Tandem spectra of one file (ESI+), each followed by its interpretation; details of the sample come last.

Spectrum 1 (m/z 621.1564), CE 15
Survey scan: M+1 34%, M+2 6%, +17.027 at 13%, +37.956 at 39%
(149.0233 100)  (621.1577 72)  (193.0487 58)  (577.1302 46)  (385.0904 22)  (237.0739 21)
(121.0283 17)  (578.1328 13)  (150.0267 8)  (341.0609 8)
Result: Fragments: 385.0904 C20H17O8+, 121.0283 C7H5O2+. Tentatively O=C1OCCOCCOC(=O)c2ccc(cc2)C(=O)OCCOC(=O)c2ccc(cc2)C(=O)OCCOC(=O)c2ccc1cc2 (C32H28O13, [M+H]+). Estimated probability 0.57. tR 1297 s.
Chance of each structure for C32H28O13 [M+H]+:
  O=C1OCCOCCOC(=O)c2ccc(cc2)C(=O)OCCOC(=O)c2ccc(cc2)C(=O)OCCOC(=O)c2ccc1cc2 57%
  not listed 43%

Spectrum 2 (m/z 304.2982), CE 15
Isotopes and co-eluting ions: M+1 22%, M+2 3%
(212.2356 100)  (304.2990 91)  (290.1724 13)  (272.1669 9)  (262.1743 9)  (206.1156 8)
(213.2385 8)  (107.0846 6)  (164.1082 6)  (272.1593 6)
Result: Ion formula C21H38N+; adduct and structure open. tR 1298 s.

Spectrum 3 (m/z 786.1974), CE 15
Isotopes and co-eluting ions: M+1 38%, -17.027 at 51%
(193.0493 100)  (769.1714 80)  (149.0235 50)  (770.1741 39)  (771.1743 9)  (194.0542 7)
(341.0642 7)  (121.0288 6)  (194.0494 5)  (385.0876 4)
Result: Best ion formula, uncertain: C40H36NO16+. Estimated probability 0.84. tR 1302 s.

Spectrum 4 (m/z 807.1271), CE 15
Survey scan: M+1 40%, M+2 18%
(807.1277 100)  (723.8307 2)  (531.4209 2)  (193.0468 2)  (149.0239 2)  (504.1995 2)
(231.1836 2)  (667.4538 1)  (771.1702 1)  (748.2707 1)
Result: Best ion formula, uncertain: C40H32KO16+. Another ion of the same compound would help confirm this. tR 1322 s.

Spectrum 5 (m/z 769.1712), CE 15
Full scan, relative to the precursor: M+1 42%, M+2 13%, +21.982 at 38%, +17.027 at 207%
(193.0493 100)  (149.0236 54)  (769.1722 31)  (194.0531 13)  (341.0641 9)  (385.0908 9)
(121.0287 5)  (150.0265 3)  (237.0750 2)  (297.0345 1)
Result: Assigned ions: 385.0908 C20H17O8+, 121.0287 C7H5O2+. Tentatively O=C1OCCOC(=O)c2ccc(cc2)C(=O)OCCOC(=O)c2ccc(cc2)C(=O)OCCOC(=O)c2ccc(cc2)C(=O)OCCOC(=O)c2ccc1cc2 (C40H32O16, [M+H]+). Estimated probability 0.54. tR 1323 s.
Chance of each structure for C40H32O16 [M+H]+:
  O=C1OCCOC(=O)c2ccc(cc2)C(=O)OCCOC(=O)c2ccc(cc2)C(=O)OCCOC(=O)c2ccc(cc2)C(=O)OCCOC(=O)c2ccc1cc2 54%
  not listed 46%

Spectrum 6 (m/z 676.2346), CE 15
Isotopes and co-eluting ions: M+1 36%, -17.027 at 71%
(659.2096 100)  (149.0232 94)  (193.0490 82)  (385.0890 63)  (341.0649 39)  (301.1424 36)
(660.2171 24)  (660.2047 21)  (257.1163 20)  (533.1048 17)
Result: Unknown. tR 1326 s.

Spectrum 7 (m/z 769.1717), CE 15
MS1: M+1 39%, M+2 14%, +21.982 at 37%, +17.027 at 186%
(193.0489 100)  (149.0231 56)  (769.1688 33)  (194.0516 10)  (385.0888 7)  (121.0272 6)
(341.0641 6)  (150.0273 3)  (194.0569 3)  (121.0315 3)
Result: Tentatively O=C1OCCOC(=O)c2ccc(cc2)C(=O)OCCOC(=O)c2ccc(cc2)C(=O)OCCOC(=O)c2ccc(cc2)C(=O)OCCOC(=O)c2ccc1cc2 (C40H32O16, [M+H]+). Estimated probability 0.54. tR 1340 s.
Chance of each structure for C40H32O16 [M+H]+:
  O=C1OCCOC(=O)c2ccc(cc2)C(=O)OCCOC(=O)c2ccc(cc2)C(=O)OCCOC(=O)c2ccc(cc2)C(=O)OCCOC(=O)c2ccc1cc2 54%
  not listed 46%

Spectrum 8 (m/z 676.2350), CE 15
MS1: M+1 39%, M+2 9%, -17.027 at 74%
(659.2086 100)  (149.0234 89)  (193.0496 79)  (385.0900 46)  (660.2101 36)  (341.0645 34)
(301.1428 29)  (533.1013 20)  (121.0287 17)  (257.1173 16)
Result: No annotation. tR 1343 s.

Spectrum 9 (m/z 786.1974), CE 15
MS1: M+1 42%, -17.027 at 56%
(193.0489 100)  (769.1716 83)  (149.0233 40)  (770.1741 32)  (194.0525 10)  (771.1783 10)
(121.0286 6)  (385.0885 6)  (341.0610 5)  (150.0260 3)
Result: Best ion formula, uncertain: C40H36NO16+. Estimated probability 0.84. tR 1352 s.

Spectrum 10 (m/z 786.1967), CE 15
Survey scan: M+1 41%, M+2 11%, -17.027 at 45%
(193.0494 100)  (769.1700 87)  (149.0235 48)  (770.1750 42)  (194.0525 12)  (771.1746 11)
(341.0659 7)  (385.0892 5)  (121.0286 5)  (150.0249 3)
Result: Assigned ions: 341.0659 C18H13O7+, 121.0286 C7H5O2+. Tentatively O=C1OCCOC(=O)c2ccc(cc2)C(=O)OCCOC(=O)c2ccc(cc2)C(=O)OCCOC(=O)c2ccc(cc2)C(=O)OCCOC(=O)c2ccc1cc2 (C40H32O16, [M+NH4]+). tR 1370 s.

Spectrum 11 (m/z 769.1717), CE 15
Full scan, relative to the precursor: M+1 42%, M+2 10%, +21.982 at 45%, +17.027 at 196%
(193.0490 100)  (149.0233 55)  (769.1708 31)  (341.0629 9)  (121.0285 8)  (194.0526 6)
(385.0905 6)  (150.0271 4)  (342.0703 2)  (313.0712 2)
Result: Fragment formulas: 385.0905 C20H17O8+, 121.0285 C7H5O2+. Tentatively O=C1OCCOC(=O)c2ccc(cc2)C(=O)OCCOC(=O)c2ccc(cc2)C(=O)OCCOC(=O)c2ccc(cc2)C(=O)OCCOC(=O)c2ccc1cc2 (C40H32O16, [M+H]+). Estimated probability 0.54. tR 1373 s.
Chance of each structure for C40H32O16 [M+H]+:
  O=C1OCCOC(=O)c2ccc(cc2)C(=O)OCCOC(=O)c2ccc(cc2)C(=O)OCCOC(=O)c2ccc(cc2)C(=O)OCCOC(=O)c2ccc1cc2 54%
  not listed 46%

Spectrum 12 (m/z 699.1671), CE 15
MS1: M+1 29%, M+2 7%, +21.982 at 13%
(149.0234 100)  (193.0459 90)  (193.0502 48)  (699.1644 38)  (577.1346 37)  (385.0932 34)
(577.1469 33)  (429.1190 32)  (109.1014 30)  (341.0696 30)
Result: Low-mass fragments fit 109.1014 C8H13+. Candidate ion formulas, none certain: C29H35N2O16S+ (score 0.31, explains 79%). tR 1379 s.

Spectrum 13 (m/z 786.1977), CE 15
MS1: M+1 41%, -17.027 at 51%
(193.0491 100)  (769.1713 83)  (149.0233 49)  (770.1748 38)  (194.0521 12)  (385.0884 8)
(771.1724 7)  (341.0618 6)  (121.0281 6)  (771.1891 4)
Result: Tentatively O=C1OCCOC(=O)c2ccc(cc2)C(=O)OCCOC(=O)c2ccc(cc2)C(=O)OCCOC(=O)c2ccc(cc2)C(=O)OCCOC(=O)c2ccc1cc2 (C40H32O16, [M+NH4]+). Estimated probability 0.53. tR 1385 s.
Chance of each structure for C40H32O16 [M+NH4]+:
  O=C1OCCOC(=O)c2ccc(cc2)C(=O)OCCOC(=O)c2ccc(cc2)C(=O)OCCOC(=O)c2ccc(cc2)C(=O)OCCOC(=O)c2ccc1cc2 53%
  not listed 47%

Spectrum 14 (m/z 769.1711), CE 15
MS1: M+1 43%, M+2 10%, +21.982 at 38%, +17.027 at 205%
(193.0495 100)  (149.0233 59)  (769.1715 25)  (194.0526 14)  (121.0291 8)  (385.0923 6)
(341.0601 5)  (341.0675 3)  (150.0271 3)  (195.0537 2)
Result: Peaks explained: 385.0923 C20H17O8+, 121.0291 C7H5O2+. Tentatively O=C1OCCOC(=O)c2ccc(cc2)C(=O)OCCOC(=O)c2ccc(cc2)C(=O)OCCOC(=O)c2ccc(cc2)C(=O)OCCOC(=O)c2ccc1cc2 (C40H32O16, [M+H]+). Estimated probability 0.54. tR 1390 s.
Chance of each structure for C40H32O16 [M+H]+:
  O=C1OCCOC(=O)c2ccc(cc2)C(=O)OCCOC(=O)c2ccc(cc2)C(=O)OCCOC(=O)c2ccc(cc2)C(=O)OCCOC(=O)c2ccc1cc2 54%
  not listed 46%

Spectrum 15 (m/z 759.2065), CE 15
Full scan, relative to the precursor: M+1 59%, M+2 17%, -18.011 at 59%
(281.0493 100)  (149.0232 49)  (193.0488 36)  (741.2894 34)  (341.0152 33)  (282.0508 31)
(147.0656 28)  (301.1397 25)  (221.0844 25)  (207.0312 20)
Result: Low-mass fragments fit 147.0656 C6H11O4+. tR 1403 s.

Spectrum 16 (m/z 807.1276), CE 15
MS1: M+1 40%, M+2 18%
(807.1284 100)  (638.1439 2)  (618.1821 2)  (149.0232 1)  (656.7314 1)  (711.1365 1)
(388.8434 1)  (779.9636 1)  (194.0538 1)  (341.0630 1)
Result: Best ion formula, uncertain: C40H32KO16+. Another ion of the same compound would help confirm this. tR 1405 s.

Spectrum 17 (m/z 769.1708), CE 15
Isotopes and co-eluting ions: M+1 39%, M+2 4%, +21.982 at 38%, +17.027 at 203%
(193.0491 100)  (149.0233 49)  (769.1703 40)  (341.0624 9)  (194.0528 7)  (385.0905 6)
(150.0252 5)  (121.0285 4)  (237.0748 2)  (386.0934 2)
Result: Main product ions: 385.0905 C20H17O8+, 121.0285 C7H5O2+. Tentatively O=C1OCCOC(=O)c2ccc(cc2)C(=O)OCCOC(=O)c2ccc(cc2)C(=O)OCCOC(=O)c2ccc(cc2)C(=O)OCCOC(=O)c2ccc1cc2 (C40H32O16, [M+H]+). Estimated probability 0.54. tR 1406 s.
Chance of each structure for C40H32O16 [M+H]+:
  O=C1OCCOC(=O)c2ccc(cc2)C(=O)OCCOC(=O)c2ccc(cc2)C(=O)OCCOC(=O)c2ccc(cc2)C(=O)OCCOC(=O)c2ccc1cc2 54%
  not listed 46%

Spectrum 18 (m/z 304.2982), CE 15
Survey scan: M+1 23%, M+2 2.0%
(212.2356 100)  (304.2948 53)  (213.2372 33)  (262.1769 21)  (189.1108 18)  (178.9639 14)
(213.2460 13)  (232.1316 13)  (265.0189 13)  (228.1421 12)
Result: Best ion formula, uncertain: C21H38N+. tR 1408 s.

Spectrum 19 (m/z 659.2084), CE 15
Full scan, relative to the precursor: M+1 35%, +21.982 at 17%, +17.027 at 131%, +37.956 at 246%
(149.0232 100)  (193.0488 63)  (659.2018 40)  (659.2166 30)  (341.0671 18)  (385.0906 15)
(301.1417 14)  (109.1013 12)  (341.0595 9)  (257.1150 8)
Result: Low-mass fragments fit 109.1013 C8H13+. Candidate ion formulas, none certain: C32H34F3N4O6S+ (score 0.09, explains 100%). tR 1411 s.

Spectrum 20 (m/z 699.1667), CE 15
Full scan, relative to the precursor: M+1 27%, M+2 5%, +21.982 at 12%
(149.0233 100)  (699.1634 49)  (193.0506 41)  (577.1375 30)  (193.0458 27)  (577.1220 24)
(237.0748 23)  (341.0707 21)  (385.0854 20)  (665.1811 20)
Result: Not annotated. tR 1412 s.

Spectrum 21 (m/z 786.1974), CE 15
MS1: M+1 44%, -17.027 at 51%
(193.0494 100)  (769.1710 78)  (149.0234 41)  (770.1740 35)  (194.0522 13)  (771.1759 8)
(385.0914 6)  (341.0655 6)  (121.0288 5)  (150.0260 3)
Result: Assigned ions: 385.0914 C20H17O8+, 341.0655 C18H13O7+, 121.0288 C7H5O2+. Best ion formula, uncertain: C40H36NO16+. Estimated probability 0.84. tR 1420 s.

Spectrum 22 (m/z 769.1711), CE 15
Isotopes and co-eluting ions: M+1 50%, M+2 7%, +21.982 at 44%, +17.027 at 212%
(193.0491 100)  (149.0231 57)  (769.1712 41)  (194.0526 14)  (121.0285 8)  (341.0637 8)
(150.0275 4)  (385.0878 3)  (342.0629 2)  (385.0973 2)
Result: Tentatively O=C1OCCOC(=O)c2ccc(cc2)C(=O)OCCOC(=O)c2ccc(cc2)C(=O)OCCOC(=O)c2ccc(cc2)C(=O)OCCOC(=O)c2ccc1cc2 (C40H32O16, [M+H]+). Estimated probability 0.54. tR 1423 s.
Chance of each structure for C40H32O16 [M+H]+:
  O=C1OCCOC(=O)c2ccc(cc2)C(=O)OCCOC(=O)c2ccc(cc2)C(=O)OCCOC(=O)c2ccc(cc2)C(=O)OCCOC(=O)c2ccc1cc2 54%
  not listed 46%

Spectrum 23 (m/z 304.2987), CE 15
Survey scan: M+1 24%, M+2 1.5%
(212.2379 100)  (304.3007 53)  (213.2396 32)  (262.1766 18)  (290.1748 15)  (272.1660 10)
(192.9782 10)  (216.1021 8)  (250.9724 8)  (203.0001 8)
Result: [M]+ of C21H38N; a weak lead is Benzododecinium, CCCCCCCCCCCC[N+](C)(C)Cc1ccccc1 or something close to it. Likely class: Benzene and substituted derivatives. Estimated probability 0.58. tR 1423 s.
Chance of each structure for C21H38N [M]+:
  Benzododecinium, CCCCCCCCCCCC[N+](C)(C)Cc1ccccc1 58%
  not listed 42%

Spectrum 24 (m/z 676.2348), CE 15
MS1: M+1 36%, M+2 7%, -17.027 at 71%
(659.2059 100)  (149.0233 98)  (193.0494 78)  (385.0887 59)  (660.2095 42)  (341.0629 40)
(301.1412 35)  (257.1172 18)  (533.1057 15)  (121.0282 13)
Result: Unknown. tR 1444 s.

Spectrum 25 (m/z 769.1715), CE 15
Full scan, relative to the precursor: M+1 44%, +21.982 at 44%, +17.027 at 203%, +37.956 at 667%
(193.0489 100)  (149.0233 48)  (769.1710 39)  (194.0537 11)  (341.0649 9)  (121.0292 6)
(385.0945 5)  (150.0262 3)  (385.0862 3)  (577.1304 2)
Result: Fragments: 341.0649 C18H13O7+, 121.0292 C7H5O2+. Tentatively O=C1OCCOC(=O)c2ccc(cc2)C(=O)OCCOC(=O)c2ccc(cc2)C(=O)OCCOC(=O)c2ccc(cc2)C(=O)OCCOC(=O)c2ccc1cc2 (C40H32O16, [M+H]+). Estimated probability 0.54. tR 1457 s.
Chance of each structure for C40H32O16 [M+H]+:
  O=C1OCCOC(=O)c2ccc(cc2)C(=O)OCCOC(=O)c2ccc(cc2)C(=O)OCCOC(=O)c2ccc(cc2)C(=O)OCCOC(=O)c2ccc1cc2 54%
  not listed 46%

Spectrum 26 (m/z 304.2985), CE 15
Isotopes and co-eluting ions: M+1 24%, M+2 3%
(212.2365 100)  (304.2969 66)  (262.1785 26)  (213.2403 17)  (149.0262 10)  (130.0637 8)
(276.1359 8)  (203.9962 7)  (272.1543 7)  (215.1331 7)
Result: [M]+ of C21H38N; a weak lead is Benzododecinium, CCCCCCCCCCCC[N+](C)(C)Cc1ccccc1 or something close to it. Estimated probability 0.58. tR 1459 s.
Chance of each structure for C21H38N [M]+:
  Benzododecinium, CCCCCCCCCCCC[N+](C)(C)Cc1ccccc1 58%
  not listed 42%

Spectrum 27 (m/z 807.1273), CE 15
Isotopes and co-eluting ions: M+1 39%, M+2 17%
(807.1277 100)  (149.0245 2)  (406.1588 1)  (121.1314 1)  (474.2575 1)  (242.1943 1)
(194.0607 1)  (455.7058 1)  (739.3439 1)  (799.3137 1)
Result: Best ion formula, uncertain: C40H32KO16+. Another ion of the same compound would help confirm this. tR 1472 s.

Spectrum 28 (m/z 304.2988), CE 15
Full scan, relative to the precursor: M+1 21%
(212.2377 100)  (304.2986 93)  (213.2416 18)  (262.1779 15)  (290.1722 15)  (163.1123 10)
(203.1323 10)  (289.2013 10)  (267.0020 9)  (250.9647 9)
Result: [M]+ of C21H38N; a weak lead is Benzododecinium, CCCCCCCCCCCC[N+](C)(C)Cc1ccccc1 or something close to it. Estimated probability 0.70. tR 1475 s.
Chance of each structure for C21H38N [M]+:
  Benzododecinium, CCCCCCCCCCCC[N+](C)(C)Cc1ccccc1 38%
  not listed 62%

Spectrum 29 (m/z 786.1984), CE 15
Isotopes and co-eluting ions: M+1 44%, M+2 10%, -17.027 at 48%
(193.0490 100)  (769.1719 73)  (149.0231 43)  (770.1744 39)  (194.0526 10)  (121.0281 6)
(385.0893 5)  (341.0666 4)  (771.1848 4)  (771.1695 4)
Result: Fragment formulas: 770.1744 C39H32NO16+, 121.0281 C7H5O2+. Best ion formula, uncertain: C40H36NO16+. Estimated probability 0.84. tR 1487 s.

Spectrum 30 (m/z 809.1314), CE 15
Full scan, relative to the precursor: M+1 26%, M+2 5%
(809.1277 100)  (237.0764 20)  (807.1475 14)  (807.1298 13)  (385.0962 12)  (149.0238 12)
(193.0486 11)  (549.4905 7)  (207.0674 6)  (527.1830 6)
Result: No confident match or formula. tR 1488 s.

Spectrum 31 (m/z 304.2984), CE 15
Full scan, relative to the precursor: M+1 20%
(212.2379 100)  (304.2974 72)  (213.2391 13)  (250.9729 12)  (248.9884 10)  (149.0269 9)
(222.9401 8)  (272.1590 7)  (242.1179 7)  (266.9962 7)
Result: [M]+ of C21H38N; a weak lead is Benzododecinium, CCCCCCCCCCCC[N+](C)(C)Cc1ccccc1 or something close to it. Likely class: Benzene and substituted derivatives. Estimated probability 0.58. tR 1491 s.
Chance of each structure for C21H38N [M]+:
  Benzododecinium, CCCCCCCCCCCC[N+](C)(C)Cc1ccccc1 58%
  not listed 42%

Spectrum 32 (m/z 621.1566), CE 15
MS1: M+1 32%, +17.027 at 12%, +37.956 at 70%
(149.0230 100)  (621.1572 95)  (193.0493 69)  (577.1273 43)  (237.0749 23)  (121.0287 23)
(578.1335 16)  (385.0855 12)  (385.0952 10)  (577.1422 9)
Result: Main product ions: 237.0749 C12H13O5+, 121.0287 C7H5O2+. Tentatively O=C1OCCOCCOC(=O)c2ccc(cc2)C(=O)OCCOC(=O)c2ccc(cc2)C(=O)OCCOC(=O)c2ccc1cc2 (C32H28O13, [M+H]+). Estimated probability 0.56. tR 1500 s.
Chance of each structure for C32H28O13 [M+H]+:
  O=C1OCCOCCOC(=O)c2ccc(cc2)C(=O)OCCOC(=O)c2ccc(cc2)C(=O)OCCOC(=O)c2ccc1cc2 56%
  not listed 44%

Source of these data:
Mass spectrometer: Waters SYNAPT G2-S
